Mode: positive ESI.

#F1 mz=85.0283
41.0394:12[C3H5+ (loss of CO2)] 42.0341:11 43.0183:16[C2H3O+ (loss of C2H2O)] 44.9975:42[CHO2+ (loss of C3H4)] 57.0337:59[C3H5O+ (loss of CO)] 58.0723:4 82.0648:3 85.0282:100[C4H5O2+ (precursor)]
Annotation: Tentative composition C4H5O2+. Possibly formed in the source. Retention time: 934 s.

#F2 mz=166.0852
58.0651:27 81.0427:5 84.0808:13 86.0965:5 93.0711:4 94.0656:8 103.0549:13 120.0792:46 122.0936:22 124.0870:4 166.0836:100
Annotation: Losses from the precursor: CH2O2 to 120.0792. By mass alone: 103.0549 C8H7+, 94.0656 C6H8N+, 86.0965 C5H12N+, 84.0808 C5H10N+, 58.0651 C3H8N+. Commonly read as 84.0808 (lysine or pipecolate immonium), though other structures fit. Retention time: 946 s.

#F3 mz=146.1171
43.0183:100[C2H3O+ (loss of C5H13NO)] 45.0335:38[C2H5O+ (loss of C5H11NO)] 60.0808:36[C3H10N+ (loss of C4H6O2)] 87.0438:69[C4H7O2+ (loss of C3H9N)] 146.1133:6
Annotation: Tentatively Deoxycarnitine, C[N+](C)(C)CCCC(=O)O or a related isomer (C7H16NO2, [M]+). Retention time: 980 s.
Structure candidates for C7H16NO2 [M]+, most likely first: Deoxycarnitine, C[N+](C)(C)CCCC(=O)O, p=0.29 | 1-acetyloxyethyl(trimethyl)azanium, CC(=O)OC(C)[N+](C)(C)C, p=0.06 | 1-carboxypropan-2-yl(trimethyl)azanium, CC(CC(=O)O)[N+](C)(C)C, p=0.06 | Acetylcholine, CC(=O)OCC[N+](C)(C)C, p=0.04 | other, p=0.55

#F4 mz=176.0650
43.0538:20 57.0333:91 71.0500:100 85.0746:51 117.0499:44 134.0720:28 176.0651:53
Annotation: Unknown. Retention time: 1007 s.

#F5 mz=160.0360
58.0636:10 88.0743:5 91.9782:19 116.0469:100[C6H7NNa+ (loss of CO2)] 129.0703:6 160.0322:13
Annotation: Likely formula C7H7NO2 ([M+Na]+, ion C7H7NNaO2+). A better scan would help confirm this. Retention time: 1023 s.
Structure candidates for C7H7NO2 [M+Na]+, most likely first: 6-methylpyridine-2-carboxylic acid, Cc1cccc(C(=O)O)n1, p=0.24 | 3-Methylpicolinic acid, Cc1cccnc1C(=O)O, p=0.06 | 4-methylpyridine-2-carboxylic acid, Cc1ccnc(C(=O)O)c1, p=0.03 | other, p=0.67

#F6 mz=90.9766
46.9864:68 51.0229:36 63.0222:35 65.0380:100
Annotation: Losses from the precursor: CO2 to 46.9864. Retention time: 1075 s.

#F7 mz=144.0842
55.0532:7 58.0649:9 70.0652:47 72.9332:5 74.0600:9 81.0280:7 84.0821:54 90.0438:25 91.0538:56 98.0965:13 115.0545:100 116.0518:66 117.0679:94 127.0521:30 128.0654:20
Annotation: By mass alone: 98.0965 C6H12N+, 70.0652 C4H8N+, 58.0649 C3H8N+, 55.0532 C4H7+. Commonly read as 70.0652 (proline immonium), though other structures fit. Retention time: 1149 s.

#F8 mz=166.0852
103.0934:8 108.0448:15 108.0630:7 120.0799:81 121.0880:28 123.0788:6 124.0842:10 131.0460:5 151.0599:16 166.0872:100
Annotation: Losses from the precursor: CH2O2 to 120.0799. Formula candidates: C9H12NO2+ (46% of fragment height). If right, neutral C9H11NO2, [M+H]+. Under C9H12NO2+: fragment formulas: 120.0799 C8H10N+, 108.0448 C6H6NO+. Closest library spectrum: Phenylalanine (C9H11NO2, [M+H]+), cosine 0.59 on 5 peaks; too weak to name it. Retention time: 1217 s.

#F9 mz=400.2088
45.0462:7 86.0963:20[C5H12N+] 104.1064:55[C5H14NO+] 124.9986:8[C2H6O4P+] 184.0722:100[C5H15NO4P+] 217.1393:9 258.1046:5 295.1437:6 354.2365:5 400.2119:24[C16H35NO8P+ (precursor)]
Annotation: A weak lead: LPC 8:0;O, C16H34NO8P, [M+H]+. Retention time: 1263 s.

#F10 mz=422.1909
86.0960:15[C5H12N+] 97.0626:7[C4H10NaO+] 104.1069:88[C5H14NO+] 116.0696:6[C5H10NO2+] 146.9805:9[C2H5NaO4P+] 160.0364:24 166.0965:11 207.0930:4 212.9744:7 217.1399:8 239.1195:16 275.0949:5 297.0744:11[C10H18O8P+ (loss of C6H16NNa)] 302.0422:8 302.0919:8 363.1146:100 364.1141:10[C12H24NNaO8P+ (loss of C4H10)] 364.1685:7 377.1383:5 378.2903:10 405.1579:5 422.1895:43[C16H34NNaO8P+ (precursor)]
Annotation: Tentative composition C16H34NNaO8P+. Likely class: Glycerophospholipids. Retention time: 1280 s.

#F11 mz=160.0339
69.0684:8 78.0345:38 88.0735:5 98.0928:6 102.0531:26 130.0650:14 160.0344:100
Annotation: No confident match or formula. Retention time: 1306 s.

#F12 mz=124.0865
42.0342:53[C2H4N+ (loss of C4H6N2)] 77.0406:4 83.0585:25 94.0732:9 107.0637:13 124.0873:100[C6H10N3+ (precursor)]
Annotation: The ion is C6H10N3+. A better scan would help confirm this. Retention time: 1308 s.

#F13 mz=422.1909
45.0337:5[C2H5O+] 72.0812:5[C4H10N+] 86.0954:12[C5H12N+] 104.1074:94[C5H14NO+] 105.1099:6 127.1126:6[C8H15O+] 146.9820:18[C2H5NaO4P+] 217.1393:6 239.1247:6[C11H20NaO4+ (loss of C5H14NO4P)] 363.1184:100[C13H25NaO8P+ (loss of C3H9N)] 364.1206:12 422.1911:13[C16H34NNaO8P+ (precursor)]
Annotation: A weak lead: LPC 8:0;O, C16H34NO8P, [M+Na]+. Retention time: 1313 s.

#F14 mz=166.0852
42.0335:14[C2H4N+ (loss of C7H8O2)] 43.0289:22 81.0717:4 87.0333:9 108.0781:13 120.0776:33 121.0881:100 166.0870:63[C9H12NO2+ (precursor)]
Annotation: Likely formula C9H11NO2 ([M+H]+, ion C9H12NO2+). Retention time: 1314 s.

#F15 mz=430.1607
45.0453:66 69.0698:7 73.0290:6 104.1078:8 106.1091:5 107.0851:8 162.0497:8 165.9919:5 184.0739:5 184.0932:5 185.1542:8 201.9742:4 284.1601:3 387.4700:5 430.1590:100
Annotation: By mass alone: 107.0851 C8H11+, 104.1078 C5H14NO+, 73.0290 C3H5O2+, 69.0698 C5H9+. Retention time: 1353 s.

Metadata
Organism: Homo sapiens
Acquired on: 6545 Q-TOF LC/MS
Study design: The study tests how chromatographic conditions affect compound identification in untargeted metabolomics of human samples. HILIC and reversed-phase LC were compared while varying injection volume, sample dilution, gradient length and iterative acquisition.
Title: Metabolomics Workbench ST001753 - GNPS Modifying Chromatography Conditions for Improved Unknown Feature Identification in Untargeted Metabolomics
